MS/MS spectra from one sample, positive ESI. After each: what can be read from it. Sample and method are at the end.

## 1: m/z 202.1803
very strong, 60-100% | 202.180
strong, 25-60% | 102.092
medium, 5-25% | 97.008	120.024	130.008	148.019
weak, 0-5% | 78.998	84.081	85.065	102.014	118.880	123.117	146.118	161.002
Assigned ions: 123.117 C9H15+, 102.092 C5H12NO+, 85.065 C5H9O+. The ion is C11H24NO2+. It comes off at 43 s.

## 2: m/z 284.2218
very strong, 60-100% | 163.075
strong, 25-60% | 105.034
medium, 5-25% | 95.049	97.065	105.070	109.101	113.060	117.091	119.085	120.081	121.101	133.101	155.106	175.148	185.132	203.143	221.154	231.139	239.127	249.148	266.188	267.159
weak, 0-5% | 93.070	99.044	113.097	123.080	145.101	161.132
Main product ions: 221.154 C14H21O2+, 203.143 C14H19O+, 117.091 C6H13O2+, 113.060 C6H9O2+, 105.034 C7H5O+, 95.049 C6H7O+. Ion C16H30NO3+, likely [M+NH4]+ of C16H26O3; structure open. It comes off at 443 s.

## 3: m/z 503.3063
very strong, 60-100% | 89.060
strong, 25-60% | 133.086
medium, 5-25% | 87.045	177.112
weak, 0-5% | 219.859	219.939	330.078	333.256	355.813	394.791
Likely undecaethylene glycol, OCCOCCOCCOCCOCCOCCOCCOCCOCCOCCOCCO (C22H46O12, [M+H]+). Class: Organooxygen compounds. It comes off at 250 s.
Candidates for C22H46O12 [M+H]+, with the chance of each: undecaethylene glycol, OCCOCCOCCOCCOCCOCCOCCOCCOCCOCCOCCO (0.86) | other (0.14)

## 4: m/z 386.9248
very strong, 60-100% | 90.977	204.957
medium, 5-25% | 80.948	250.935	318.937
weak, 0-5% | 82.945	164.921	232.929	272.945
Likely inorganic or metal-containing ion. It comes off at 33 s.

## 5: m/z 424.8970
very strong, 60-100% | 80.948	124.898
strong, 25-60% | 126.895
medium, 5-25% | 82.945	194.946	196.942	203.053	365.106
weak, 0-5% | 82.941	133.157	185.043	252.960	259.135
Likely inorganic or metal-containing ion. It comes off at 36 s.

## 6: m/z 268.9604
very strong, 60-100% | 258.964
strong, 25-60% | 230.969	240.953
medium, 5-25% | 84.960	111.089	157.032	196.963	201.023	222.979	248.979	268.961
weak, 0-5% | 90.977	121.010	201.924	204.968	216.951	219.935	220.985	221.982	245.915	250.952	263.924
Likely inorganic or metal-containing ion. It comes off at 33 s.

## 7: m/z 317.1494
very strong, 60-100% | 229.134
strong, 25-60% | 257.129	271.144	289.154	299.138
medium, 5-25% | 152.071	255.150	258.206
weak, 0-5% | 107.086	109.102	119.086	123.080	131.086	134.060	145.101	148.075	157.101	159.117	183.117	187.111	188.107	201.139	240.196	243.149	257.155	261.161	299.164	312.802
Ion C17H21N2O4+, likely [M+H]+ of C17H20N2O4; structure open. Class: Tetrapyrroles and derivatives. It comes off at 365 s.
Candidates for C17H20N2O4 [M+H]+, with the chance of each: CCC1=C(C)C(=O)NC1=Cc1[nH]c(C=O)c(CCC(=O)O)c1C (in silico) (0.11) | CCC1=C(C)C(=Cc2[nH]c(C=O)c(CCC(=O)O)c2C)NC1=O (in silico) (0.05) | other (0.84)

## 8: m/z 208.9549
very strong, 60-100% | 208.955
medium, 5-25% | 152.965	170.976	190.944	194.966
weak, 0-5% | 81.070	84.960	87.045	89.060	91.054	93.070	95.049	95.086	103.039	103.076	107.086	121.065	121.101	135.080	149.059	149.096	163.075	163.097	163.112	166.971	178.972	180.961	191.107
Mass differences fit H2O to 190.944. It comes off at 54 s.

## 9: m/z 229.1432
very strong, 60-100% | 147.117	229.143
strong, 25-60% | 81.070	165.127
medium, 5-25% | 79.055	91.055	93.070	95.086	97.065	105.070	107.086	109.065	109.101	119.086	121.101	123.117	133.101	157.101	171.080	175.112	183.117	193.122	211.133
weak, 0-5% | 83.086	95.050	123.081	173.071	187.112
Assigned ions: 165.127 C11H17O+, 147.117 C11H15+, 81.070 C6H9+. Probably FA 12:2;O2, C12H20O4, as [M+H]+. It comes off at 406 s.

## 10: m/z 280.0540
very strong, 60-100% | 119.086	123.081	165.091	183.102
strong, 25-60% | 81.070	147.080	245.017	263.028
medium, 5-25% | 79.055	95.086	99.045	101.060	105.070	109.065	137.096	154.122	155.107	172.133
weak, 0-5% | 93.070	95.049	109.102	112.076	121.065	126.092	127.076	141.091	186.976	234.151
Ion C10H19BrNO3+, likely [M+NH4]+ of C10H15BrO3; structure open. It comes off at 370 s.

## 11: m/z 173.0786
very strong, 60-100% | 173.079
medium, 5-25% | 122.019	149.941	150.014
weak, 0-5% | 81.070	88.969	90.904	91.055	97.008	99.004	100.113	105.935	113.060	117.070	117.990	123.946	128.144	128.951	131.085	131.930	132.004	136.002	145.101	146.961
Best ion formula, uncertain: C6H14NaO4+. The call may need more than this one scan. It comes off at 39 s.

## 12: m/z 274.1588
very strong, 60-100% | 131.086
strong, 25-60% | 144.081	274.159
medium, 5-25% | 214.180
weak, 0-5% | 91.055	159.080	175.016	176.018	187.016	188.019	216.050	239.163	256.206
Formula candidates: C20H20N+ 0.95. Top candidate: [M+H]+ of C20H19N. If C20H20N+: main product ions: 144.081 C10H10N+, 131.086 C10H11+. It comes off at 426 s.

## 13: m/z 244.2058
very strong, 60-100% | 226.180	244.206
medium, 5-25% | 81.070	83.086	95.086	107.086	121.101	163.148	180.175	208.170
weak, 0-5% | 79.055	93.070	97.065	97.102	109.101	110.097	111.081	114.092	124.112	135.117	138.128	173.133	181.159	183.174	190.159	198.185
Low-mass fragments fit 95.086 C7H11+, 83.086 C6H11+, 81.070 C6H9+. It comes off at 431 s.

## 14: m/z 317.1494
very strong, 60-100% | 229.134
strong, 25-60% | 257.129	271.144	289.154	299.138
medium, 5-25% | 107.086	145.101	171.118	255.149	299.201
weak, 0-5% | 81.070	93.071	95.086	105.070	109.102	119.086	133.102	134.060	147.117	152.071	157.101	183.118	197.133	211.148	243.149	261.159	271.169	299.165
Assigned ions: 257.129 C15H17N2O2+, 229.134 C14H17N2O+. Ion C17H21N2O4+, likely [M+H]+ of C17H20N2O4; structure open. Class: Tetrapyrroles and derivatives. It comes off at 435 s.
Candidates for C17H20N2O4 [M+H]+, with the chance of each: CCC1=C(C)C(=O)NC1=Cc1[nH]c(C=O)c(CCC(=O)O)c1C (in silico) (0.11) | CCC1=C(C)C(=Cc2[nH]c(C=O)c(CCC(=O)O)c2C)NC1=O (in silico) (0.05) | other (0.84)

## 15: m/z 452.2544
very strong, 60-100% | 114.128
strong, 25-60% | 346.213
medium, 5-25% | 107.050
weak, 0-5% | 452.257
Peaks explained: 346.213 C19H28N3O3+, 114.128 C7H16N+. Ion C26H34N3O4+, likely [M+H]+ of C26H33N3O4; structure open. Class: Carboxylic acids and derivatives. It comes off at 354 s.

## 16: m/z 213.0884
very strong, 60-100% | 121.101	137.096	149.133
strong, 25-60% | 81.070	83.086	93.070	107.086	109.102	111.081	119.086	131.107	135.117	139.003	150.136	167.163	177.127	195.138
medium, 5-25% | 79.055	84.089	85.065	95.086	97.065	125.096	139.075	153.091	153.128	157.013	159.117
Low-mass fragments fit 137.096 C9H13O+, 111.081 C7H11O+, 109.102 C8H13+. It comes off at 395 s.

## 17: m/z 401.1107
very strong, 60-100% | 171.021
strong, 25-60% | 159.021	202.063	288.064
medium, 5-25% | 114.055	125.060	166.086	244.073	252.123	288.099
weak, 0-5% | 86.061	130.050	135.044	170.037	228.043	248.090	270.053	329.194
Formula candidates: C16H22N2O8P+ 0.65. Top candidate: [M+H]+ of C16H21N2O8P. Low-mass fragments fit 125.060 C7H9O2+, 114.055 C5H8NO2+. It comes off at 403 s.

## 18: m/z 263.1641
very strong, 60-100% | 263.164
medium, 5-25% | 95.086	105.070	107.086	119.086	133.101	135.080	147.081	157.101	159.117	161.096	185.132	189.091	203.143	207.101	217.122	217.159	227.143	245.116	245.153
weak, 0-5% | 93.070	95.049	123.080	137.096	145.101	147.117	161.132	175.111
Peaks explained: 203.143 C14H19O+, 161.096 C11H13O+, 147.081 C10H11O+, 119.086 C9H11+. The ion is C16H23O3+. It comes off at 448 s.

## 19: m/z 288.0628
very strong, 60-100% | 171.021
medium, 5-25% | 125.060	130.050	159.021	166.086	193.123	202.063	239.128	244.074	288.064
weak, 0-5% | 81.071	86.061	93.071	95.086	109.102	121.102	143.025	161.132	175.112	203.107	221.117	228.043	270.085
Formula candidates: C11H15NO6P+ 0.68. Top candidate: [M+H]+ of C11H14NO6P. If C11H15NO6P+: fragments: 202.063 C8H13NO3P+, 171.021 C7H8O3P+, 159.021 C6H8O3P+. Mass differences fit CO2 to 244.074, C3H2O3 to 202.063, C5H7NO3 to 159.021. It comes off at 404 s.

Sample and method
Source given for the study: environmental samples
Mass spectrometer: Q Exactive
Preparation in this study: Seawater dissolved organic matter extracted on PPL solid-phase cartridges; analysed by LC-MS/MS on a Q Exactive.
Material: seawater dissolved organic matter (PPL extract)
Extract: PPL solid phase extraction
Setting: coastal survey (MBHUI)
Dataset: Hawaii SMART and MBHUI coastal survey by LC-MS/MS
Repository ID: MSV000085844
